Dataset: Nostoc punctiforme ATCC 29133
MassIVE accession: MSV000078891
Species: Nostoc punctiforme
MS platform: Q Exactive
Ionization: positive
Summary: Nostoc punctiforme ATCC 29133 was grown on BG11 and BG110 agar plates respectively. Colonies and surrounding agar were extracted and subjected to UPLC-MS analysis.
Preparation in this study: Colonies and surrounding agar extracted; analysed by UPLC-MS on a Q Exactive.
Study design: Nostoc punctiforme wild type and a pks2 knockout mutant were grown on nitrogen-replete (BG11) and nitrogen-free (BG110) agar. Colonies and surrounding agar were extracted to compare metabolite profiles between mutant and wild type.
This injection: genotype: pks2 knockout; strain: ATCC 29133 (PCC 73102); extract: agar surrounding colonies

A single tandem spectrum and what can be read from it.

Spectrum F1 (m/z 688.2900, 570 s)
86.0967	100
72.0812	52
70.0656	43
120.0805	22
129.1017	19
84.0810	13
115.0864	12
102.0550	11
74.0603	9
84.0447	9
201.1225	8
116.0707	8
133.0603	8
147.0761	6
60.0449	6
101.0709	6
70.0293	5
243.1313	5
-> By mass alone: 147.0761 C5H11N2O3+, 120.0805 C8H10N+, 116.0707 C5H10NO2+, 115.0864 C5H11N2O+, 102.0550 C4H8NO2+, 101.0709 C4H9N2O+, 86.0967 C5H12N+, 84.0810 C5H10N+, 84.0447 C4H6NO+, 74.0603 C3H8NO+, 72.0812 C4H10N+, 70.0656 C4H8N+, 70.0293 C3H4NO+, 60.0449 C2H6NO+. Possible markers: 120.0805 (phenylalanine immonium), 86.0967 (leucine or isoleucine immonium), 70.0656 (proline immonium). No confident formula. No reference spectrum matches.
